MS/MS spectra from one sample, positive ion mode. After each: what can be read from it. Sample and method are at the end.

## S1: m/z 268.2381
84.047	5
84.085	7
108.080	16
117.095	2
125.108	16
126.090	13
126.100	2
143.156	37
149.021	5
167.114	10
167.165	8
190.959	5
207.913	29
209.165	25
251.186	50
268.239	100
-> Tentative composition C15H30N3O+. This ion alone may not settle the call. Retention 2.8 min.

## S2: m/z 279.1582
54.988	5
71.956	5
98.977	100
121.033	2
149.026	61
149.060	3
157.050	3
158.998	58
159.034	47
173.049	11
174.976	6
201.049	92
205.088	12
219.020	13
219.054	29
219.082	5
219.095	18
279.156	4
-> Reads as calcium adduct ion (CaC10H27N2O4+). Estimated probability 0.73. Retention 2.8 min.

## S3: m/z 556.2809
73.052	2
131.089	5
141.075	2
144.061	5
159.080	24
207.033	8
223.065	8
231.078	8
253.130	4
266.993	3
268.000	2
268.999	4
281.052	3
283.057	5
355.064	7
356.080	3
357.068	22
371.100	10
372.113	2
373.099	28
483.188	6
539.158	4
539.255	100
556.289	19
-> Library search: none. Formula: undetermined. Precursor loses NH3 to 539.255. Retention 2.9 min.

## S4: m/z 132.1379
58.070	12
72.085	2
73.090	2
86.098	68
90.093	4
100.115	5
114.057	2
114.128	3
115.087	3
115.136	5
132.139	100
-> Tentative composition C7H18NO+. A better scan would help confirm this. Retention 2.9 min.

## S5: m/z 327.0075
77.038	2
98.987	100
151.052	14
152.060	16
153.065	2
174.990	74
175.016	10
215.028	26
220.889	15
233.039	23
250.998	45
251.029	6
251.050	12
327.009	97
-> Tentative composition C9H19Cl3O4P+. This spectrum alone may not be enough to confirm it. Retention 2.9 min.

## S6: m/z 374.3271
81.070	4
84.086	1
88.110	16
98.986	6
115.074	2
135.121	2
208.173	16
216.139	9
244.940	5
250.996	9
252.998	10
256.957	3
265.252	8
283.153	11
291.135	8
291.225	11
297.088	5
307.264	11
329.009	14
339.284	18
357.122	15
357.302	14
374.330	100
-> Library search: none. Formula: undetermined. Precursor loses NH3 to 357.302. Small ions: 81.070 C6H9+. Retention 2.9 min.

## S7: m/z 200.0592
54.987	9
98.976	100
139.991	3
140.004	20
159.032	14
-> Reads as calcium adduct ion (CaC7H14NO3+). Estimated probability 0.58. Retention 3.0 min.

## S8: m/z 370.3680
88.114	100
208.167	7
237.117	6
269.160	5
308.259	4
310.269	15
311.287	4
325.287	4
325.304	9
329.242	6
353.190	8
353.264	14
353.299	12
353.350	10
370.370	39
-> Tentative composition C23H48NO2+. Much of the strong signal is not assigned to this ion. Retention 3.0 min.

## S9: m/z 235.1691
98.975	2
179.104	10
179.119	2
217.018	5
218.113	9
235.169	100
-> Ion formula C15H23O2+; adduct and structure open. A better scan would help confirm this. Retention 3.0 min.

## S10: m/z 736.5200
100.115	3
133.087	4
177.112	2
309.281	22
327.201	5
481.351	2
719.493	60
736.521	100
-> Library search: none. Candidate ion formulas, none certain: C38H74NO12+ (score 0.69, explains 84%). If C38H74NO12+: main product ions: 719.493 C38H71O12+, 327.201 C14H31O8+, 309.281 C20H37O2+, 133.087 C6H13O3+. Precursor loses NH3 to 719.493. Retention 3.1 min.

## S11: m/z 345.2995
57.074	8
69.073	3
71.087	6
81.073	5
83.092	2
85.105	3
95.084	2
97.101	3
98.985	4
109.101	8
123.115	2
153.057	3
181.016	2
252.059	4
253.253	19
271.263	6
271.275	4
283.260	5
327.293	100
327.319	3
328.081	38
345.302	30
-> Ion formula C20H41O4+; adduct and structure open. A better scan would help confirm this. Retention 3.1 min.

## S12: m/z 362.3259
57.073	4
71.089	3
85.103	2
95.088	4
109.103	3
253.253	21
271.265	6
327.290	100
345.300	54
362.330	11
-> Likely the lipid MG 17:0 (C20H40O4, [M+NH4]+). Estimated probability 0.83. Retention 3.1 min.
Assigned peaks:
  253.253: C17H33O+
  271.265: C17H35O2+ (loss of C3H9NO2)
  327.290: C20H39O3+ (loss of H2O + NH3)
  345.300: C20H41O4+ (loss of NH3)
  362.330: precursor

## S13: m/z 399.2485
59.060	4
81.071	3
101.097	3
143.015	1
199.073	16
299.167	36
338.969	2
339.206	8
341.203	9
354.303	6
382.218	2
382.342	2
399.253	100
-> Tentative composition C18H40O7P+. Retention 3.1 min.

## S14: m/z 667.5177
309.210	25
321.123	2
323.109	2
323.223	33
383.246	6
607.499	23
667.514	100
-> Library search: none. Candidate ion formulas, none certain: C38H72N2O5P+ (score 0.09, explains 100%). Precursor loses C2H4O2 to 607.499. Retention 3.1 min.

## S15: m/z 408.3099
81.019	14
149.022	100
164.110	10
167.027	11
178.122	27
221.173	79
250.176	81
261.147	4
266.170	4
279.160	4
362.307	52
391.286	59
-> Ion formula C24H42NO4+; adduct and structure open. Retention 3.2 min.

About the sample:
Species: Homo sapiens
Method: positive ion mode
Material: white adipose tissue
Treatment: vehicle control (untreated)
Dataset: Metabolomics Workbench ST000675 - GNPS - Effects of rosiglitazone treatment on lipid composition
